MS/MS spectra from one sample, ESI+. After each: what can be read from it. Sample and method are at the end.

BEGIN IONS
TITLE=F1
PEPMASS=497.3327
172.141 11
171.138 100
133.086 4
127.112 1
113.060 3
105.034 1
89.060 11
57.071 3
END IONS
Best ion formula, uncertain: C24H49O10+. Confidence 0.81. Eluted at 814 s.
Assigned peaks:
- 89.060 = C4H9O2+
- 171.138 = C10H19O2+

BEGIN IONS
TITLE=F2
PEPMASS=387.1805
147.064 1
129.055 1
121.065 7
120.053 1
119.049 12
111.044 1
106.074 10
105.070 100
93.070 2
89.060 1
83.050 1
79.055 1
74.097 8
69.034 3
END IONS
[M+H]+ of C22H26O6; a weak lead is Cc1ccc(C2OC3COC(c4ccc(C)cc4)OC3C(C(O)CO)O2)cc1 or something close to it. Confidence 0.51. Eluted at 814 s.
Chance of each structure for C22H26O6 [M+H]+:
- Cc1ccc(C2OC3COC(c4ccc(C)cc4)OC3C(C(O)CO)O2)cc1 (0.32)
- Cc1ccc(C2OCC(C3OC(c4ccc(C)cc4)OC3C(O)CO)O2)cc1 (0.05)
- Cc1ccc(C2OCC(C(O)C(O)C3COC(c4ccc(C)cc4)O3)O2)cc1 (0.04)
- none of these (0.59)
Assigned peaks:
- 105.070 = C8H9+
- 119.049 = C8H7O+
- 121.065 = C8H9O+

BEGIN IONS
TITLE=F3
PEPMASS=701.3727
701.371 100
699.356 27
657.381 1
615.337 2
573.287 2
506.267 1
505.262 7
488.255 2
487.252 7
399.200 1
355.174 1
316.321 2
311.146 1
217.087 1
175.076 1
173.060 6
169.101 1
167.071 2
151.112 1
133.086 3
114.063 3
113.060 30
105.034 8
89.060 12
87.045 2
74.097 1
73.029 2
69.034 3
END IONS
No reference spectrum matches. Candidate ion formulas, none certain: C30H57N2O16+ (90% of fragment height). Low-mass fragments fit 89.060 C4H9O2+, 87.045 C4H7O2+, 74.097 C4H12N+, 73.029 C3H5O2+, 69.034 C4H5O+. Eluted at 815 s.

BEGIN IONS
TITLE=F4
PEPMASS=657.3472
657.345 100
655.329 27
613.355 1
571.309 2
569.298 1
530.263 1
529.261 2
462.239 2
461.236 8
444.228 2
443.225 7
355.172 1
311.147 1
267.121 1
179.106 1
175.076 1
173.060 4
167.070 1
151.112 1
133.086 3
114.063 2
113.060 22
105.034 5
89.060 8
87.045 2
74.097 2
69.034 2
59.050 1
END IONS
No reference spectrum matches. No formula scored well. Low-mass fragments fit 89.060 C4H9O2+, 87.045 C4H7O2+, 74.097 C4H12N+, 69.034 C4H5O+. Eluted at 815 s.

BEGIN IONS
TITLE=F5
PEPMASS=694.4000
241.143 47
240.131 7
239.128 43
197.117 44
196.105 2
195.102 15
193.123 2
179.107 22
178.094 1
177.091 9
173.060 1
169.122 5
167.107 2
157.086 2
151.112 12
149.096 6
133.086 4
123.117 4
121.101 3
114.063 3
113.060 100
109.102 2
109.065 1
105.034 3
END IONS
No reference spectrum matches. Candidate ion formulas, none certain: C33H60NO14+ (91% of fragment height). Eluted at 816 s.

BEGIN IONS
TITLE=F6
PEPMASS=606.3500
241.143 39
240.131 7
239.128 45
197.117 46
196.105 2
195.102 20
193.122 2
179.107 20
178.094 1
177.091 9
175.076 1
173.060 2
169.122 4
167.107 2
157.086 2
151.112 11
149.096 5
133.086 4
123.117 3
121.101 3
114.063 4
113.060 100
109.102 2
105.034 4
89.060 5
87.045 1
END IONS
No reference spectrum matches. Candidate ion formulas, none certain: C29H52NO12+ (91% of fragment height). Assuming C29H52NO12+: fragments: 241.143 C13H21O4+, 239.128 C13H19O4+, 197.117 C11H17O3+, 195.102 C11H15O3+, 179.107 C11H15O2+, 177.091 C11H13O2+, 169.122 C10H17O2+, 151.112 C10H15O+, 149.096 C10H13O+, 113.060 C6H9O2+, 89.060 C4H9O2+. Eluted at 817 s.

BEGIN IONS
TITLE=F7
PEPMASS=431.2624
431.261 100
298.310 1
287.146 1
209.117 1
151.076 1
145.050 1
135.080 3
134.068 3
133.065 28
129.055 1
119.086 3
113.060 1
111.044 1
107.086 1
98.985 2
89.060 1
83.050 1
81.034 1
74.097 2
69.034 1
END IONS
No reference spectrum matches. No formula scored well. Low-mass fragments fit 119.086 C9H11+, 74.097 C4H12N+. Eluted at 818 s.

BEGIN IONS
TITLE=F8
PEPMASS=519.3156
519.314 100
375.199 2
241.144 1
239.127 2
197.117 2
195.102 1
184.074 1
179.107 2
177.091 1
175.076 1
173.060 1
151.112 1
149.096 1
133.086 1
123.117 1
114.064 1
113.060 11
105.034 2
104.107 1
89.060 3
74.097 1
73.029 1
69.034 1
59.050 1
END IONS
Best ion formula, uncertain: C24H48NaO10+. This ion alone may not settle the call. Confidence 0.60. Eluted at 819 s.
Assigned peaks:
- 59.050 = C3H7O+
- 69.034 = C4H5O+
- 73.029 = C3H5O2+
- 89.060 = C4H9O2+
- 105.034 = C7H5O+
- 113.060 = C6H9O2+
- 123.117 = C9H15+
- 149.096 = C10H13O+
- 151.112 = C10H15O+
- 173.060 = C11H9O2+
- 175.076 = C11H11O2+
- 177.091 = C11H13O2+
- 179.107 = C11H15O2+
- 195.102 = C11H15O3+
- 197.117 = C11H17O3+
- 239.127 = C11H20NaO4+
- 241.144 = C13H21O4+
- 375.199 = C16H32NaO8+ (C8H16O2 lost)
- 519.314 = C24H48NaO10+ (precursor)

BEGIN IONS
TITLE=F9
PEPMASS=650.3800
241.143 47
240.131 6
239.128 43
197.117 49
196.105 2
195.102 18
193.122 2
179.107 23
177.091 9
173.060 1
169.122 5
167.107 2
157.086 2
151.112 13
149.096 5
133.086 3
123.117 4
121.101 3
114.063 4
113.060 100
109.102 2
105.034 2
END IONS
Likely formula C31H52O13 ([M+NH4]+, ion C31H56NO13+). Confidence 0.82. Eluted at 819 s.
Assigned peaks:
- 113.060 = C6H9O2+
- 149.096 = C10H13O+
- 151.112 = C10H15O+
- 169.122 = C10H17O2+
- 177.091 = C11H13O2+
- 179.107 = C11H15O2+
- 195.102 = C11H15O3+
- 197.117 = C11H17O3+
- 239.128 = C13H19O4+
- 241.143 = C13H21O4+

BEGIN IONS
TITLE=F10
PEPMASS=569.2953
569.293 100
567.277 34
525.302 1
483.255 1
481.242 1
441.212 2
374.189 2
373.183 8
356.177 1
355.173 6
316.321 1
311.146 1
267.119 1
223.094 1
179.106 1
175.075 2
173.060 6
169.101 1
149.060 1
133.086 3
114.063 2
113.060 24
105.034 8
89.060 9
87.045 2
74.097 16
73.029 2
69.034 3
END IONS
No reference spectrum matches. No formula scored well. Low-mass fragments fit 89.060 C4H9O2+, 87.045 C4H7O2+, 74.097 C4H12N+, 69.034 C4H5O+. Eluted at 820 s.

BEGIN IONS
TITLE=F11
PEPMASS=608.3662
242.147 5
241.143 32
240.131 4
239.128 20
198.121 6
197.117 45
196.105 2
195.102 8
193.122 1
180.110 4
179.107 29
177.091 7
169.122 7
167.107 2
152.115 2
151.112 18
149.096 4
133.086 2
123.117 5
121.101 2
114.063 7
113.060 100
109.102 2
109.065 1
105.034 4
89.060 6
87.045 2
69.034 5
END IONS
Best ion formula, uncertain: C29H54NO12+. Confidence 0.61. Eluted at 821 s.
Assigned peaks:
- 69.034 = C4H5O+
- 89.060 = C4H9O2+
- 113.060 = C6H9O2+
- 123.117 = C9H15+
- 149.096 = C10H13O+
- 151.112 = C10H15O+
- 169.122 = C10H17O2+
- 177.091 = C11H13O2+
- 179.107 = C11H15O2+
- 195.102 = C11H15O3+
- 197.117 = C11H17O3+
- 239.128 = C13H19O4+
- 241.143 = C13H21O4+

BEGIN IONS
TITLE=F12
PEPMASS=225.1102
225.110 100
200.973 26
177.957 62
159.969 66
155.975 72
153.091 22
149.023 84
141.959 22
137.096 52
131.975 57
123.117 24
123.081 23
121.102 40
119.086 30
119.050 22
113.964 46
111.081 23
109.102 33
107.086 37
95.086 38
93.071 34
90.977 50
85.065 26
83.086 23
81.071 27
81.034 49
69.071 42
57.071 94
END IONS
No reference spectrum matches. No formula scored well. Low-mass fragments fit 123.117 C9H15+, 109.102 C8H13+, 95.086 C7H11+, 85.065 C5H9O+, 83.086 C6H11+, 81.071 C6H9+, 69.071 C5H9+, 57.071 C4H9+. Eluted at 822 s.

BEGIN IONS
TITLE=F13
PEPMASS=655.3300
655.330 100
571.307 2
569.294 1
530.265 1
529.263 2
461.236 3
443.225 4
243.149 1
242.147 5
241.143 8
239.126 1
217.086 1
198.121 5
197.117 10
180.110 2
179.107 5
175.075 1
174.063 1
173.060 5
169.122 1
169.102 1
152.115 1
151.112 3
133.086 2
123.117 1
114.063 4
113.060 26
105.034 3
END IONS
Likely formula C31H52O13 ([M+Na]+, ion C31H52NaO13+). This scan alone may not settle the call. Confidence 0.73. Eluted at 823 s.
Assigned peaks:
- 105.034 = C7H5O+
- 113.060 = C6H9O2+
- 123.117 = C9H15+
- 151.112 = C10H15O+
- 169.122 = C10H17O2+
- 173.060 = C11H9O2+
- 179.107 = C11H15O2+
- 197.117 = C11H17O3+
- 443.225 = C20H36NaO9+
- 461.236 = C20H38NaO10+ (C11H14O3 lost)
- 529.263 = C24H42NaO11+ (C7H10O2 lost)
- 569.294 = C27H46NaO11+ (C4H6O2 lost)
- 655.330 = C31H52NaO13+ (precursor)

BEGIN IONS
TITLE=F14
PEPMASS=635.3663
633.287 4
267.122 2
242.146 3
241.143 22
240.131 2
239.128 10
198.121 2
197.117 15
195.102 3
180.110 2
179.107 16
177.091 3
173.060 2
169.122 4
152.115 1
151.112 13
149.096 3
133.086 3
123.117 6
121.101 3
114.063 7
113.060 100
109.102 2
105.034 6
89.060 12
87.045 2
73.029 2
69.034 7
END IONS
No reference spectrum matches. Candidate ion formulas, none certain: C31H55O13+ (89% of fragment height). Low-mass fragments fit 123.117 C9H15+, 89.060 C4H9O2+, 69.034 C4H5O+. Eluted at 824 s.

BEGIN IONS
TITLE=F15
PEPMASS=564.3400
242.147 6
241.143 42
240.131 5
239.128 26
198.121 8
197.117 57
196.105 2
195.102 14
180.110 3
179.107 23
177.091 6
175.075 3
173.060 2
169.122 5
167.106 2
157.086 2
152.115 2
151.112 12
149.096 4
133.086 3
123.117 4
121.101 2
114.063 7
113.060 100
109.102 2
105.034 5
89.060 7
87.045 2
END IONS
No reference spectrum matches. No formula scored well. Low-mass fragments fit 89.060 C4H9O2+. Eluted at 824 s.

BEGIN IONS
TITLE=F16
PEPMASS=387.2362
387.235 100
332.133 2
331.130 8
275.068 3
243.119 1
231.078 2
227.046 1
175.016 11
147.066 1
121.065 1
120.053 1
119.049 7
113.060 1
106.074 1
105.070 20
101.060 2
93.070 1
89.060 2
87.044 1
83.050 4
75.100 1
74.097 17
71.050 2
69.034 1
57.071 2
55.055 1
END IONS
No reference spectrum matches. No formula scored well. Low-mass fragments fit 105.070 C8H9+, 101.060 C5H9O2+, 93.070 C7H9+, 89.060 C4H9O2+, 87.044 C4H7O2+, 83.050 C5H7O+, 74.097 C4H12N+, 71.050 C4H7O+, 57.071 C4H9+. Eluted at 826 s.

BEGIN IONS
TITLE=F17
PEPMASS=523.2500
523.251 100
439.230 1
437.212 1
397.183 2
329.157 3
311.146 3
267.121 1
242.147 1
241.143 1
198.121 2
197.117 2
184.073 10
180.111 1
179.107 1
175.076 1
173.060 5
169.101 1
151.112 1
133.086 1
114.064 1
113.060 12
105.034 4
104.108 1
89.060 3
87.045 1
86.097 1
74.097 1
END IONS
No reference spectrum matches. No formula scored well. Low-mass fragments fit 104.108 C5H14NO+, 89.060 C4H9O2+, 87.045 C4H7O2+, 86.097 C5H12N+, 74.097 C4H12N+. Eluted at 829 s.

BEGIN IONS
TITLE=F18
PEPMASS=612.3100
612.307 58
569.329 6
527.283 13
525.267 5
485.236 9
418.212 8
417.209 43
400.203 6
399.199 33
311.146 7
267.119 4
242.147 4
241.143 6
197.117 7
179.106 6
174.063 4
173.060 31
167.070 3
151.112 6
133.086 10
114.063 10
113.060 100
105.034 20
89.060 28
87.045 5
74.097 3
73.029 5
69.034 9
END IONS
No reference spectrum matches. No formula scored well. Low-mass fragments fit 89.060 C4H9O2+, 87.045 C4H7O2+, 69.034 C4H5O+. Eluted at 830 s.

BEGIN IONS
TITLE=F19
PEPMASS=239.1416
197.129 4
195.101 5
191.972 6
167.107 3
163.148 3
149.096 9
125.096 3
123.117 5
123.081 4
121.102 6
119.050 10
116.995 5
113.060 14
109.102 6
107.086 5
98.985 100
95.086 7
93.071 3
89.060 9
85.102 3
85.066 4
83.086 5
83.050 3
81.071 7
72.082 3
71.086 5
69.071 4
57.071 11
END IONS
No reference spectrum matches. Candidate ion formulas, none certain: C10H24O4P+ (85% of fragment height). Low-mass fragments fit 123.117 C9H15+, 121.102 C9H13+, 109.102 C8H13+, 107.086 C8H11+, 95.086 C7H11+, 89.060 C4H9O2+, 81.071 C6H9+, 57.071 C4H9+. Eluted at 832 s.

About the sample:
Sample origin: Theonella swinhoei
MS platform: Q Exactive
Study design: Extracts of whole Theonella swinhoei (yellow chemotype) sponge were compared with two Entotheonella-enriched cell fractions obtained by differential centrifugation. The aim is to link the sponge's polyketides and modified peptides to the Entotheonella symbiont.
Strain: yellow chemotype
Title: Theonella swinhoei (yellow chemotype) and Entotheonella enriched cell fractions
